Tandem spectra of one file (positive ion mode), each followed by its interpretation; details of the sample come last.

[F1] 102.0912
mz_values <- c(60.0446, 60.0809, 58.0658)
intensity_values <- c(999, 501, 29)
assignment <- c("C2H6NO+ (C3H6 lost)", "C3H10N+ (C2H2O lost)", NA)
Annotation: Best ion formula, uncertain: C5H12NO+. RT 0.1 min.

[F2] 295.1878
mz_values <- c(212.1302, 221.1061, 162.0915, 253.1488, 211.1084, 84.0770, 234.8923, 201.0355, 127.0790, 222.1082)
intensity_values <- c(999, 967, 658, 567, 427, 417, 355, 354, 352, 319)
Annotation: Unknown. RT 0.2 min.

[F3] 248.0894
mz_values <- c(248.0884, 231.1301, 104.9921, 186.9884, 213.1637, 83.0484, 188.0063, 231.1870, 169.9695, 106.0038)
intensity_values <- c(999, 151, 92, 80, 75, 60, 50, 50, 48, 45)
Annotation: Best ion formula, uncertain: C11H15NNaO4+. This ion alone may not settle the call. RT 0.4 min.

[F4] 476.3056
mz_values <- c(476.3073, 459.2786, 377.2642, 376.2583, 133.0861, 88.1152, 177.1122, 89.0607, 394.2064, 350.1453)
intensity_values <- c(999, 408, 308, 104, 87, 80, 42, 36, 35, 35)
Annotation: Losses from the precursor: NH3 to 459.2786. By mass alone: 89.0607 C4H9O2+. RT 0.4 min.

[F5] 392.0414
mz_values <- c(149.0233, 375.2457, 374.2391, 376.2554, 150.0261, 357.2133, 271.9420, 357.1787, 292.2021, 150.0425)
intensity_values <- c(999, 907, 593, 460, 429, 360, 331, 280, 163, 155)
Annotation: Unassigned. RT 0.5 min.

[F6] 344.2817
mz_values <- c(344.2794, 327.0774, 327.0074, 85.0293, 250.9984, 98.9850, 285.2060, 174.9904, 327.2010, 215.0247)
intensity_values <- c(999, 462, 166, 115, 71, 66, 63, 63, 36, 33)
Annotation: Composition C19H38NO4+; not identified further. RT 0.7 min.

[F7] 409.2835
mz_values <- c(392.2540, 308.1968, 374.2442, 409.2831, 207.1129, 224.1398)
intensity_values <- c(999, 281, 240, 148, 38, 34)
assignment <- c("C21H34N3O4+ (NH3 lost)", "C16H26N3O3+", "C21H32N3O3+ (H2O + NH3 lost)", "precursor", NA, NA)
Annotation: Best ion formula, uncertain: C21H37N4O4+. RT 0.8 min.
Ranked candidates for C21H33N3O4 [M+NH4]+: CC(C)(C)C(=O)Nc1cc(NC(=O)C(C)(C)C)c(O)c(NC(=O)C(C)(C)C)c1 (in silico), p=17%; none of these, p=83%

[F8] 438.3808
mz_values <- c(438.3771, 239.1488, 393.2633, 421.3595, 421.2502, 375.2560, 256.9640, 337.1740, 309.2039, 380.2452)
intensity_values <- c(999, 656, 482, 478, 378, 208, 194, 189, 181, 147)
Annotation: No confident match or formula. RT 0.8 min.

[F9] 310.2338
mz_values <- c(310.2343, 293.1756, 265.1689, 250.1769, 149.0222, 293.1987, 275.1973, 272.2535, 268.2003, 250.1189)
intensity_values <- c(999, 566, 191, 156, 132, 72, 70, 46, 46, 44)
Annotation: Best ion formula, uncertain: C16H33NNaO3+. This ion alone may not settle the call. RT 0.9 min.

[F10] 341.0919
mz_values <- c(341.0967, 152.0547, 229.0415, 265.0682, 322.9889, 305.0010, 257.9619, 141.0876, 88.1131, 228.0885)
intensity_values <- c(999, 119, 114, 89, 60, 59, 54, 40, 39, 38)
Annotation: By mass alone: 88.1131 C5H14N+. RT 0.9 min.

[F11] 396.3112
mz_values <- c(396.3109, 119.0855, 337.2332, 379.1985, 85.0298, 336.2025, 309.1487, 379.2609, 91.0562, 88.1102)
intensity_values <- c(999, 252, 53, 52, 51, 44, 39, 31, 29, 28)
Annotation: By mass alone: 119.0855 C9H11+. RT 1.0 min.

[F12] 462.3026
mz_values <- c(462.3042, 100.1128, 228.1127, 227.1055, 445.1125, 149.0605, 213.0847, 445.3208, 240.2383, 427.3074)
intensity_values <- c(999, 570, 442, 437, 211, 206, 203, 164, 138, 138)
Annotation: By mass alone: 100.1128 C6H14N+. Formula candidates: C27H44NO3S+ 0.16. RT 1.0 min.

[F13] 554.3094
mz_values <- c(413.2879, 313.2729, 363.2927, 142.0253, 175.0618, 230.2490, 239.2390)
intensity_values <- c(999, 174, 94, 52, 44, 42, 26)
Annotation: Formula candidates: C32H44NO7+ 0.18. RT 1.1 min.

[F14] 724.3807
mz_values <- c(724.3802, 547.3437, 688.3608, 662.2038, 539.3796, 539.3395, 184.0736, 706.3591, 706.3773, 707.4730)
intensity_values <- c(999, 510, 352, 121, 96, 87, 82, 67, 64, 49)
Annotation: Losses from the precursor: 2 H2O to 688.3608. Formula candidates: C44H54NO8+ 0.10. RT 1.1 min.

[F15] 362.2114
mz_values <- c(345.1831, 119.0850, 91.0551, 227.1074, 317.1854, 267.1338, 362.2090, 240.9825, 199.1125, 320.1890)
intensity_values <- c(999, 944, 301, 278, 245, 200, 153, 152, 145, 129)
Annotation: Formula candidates: C24H28NO2+ 0.84; C16H32N3O4S+ 0.09. Assuming C24H28NO2+: fragments: 345.1831 C24H25O2+, 227.1074 C15H15O2+, 199.1125 C14H15O+, 119.0850 C9H11+, 91.0551 C7H7+. RT 1.3 min.

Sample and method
Species: Mus musculus
Health: diabetic
Material: retina
Enos background: +/+
Genotype: db/db
Data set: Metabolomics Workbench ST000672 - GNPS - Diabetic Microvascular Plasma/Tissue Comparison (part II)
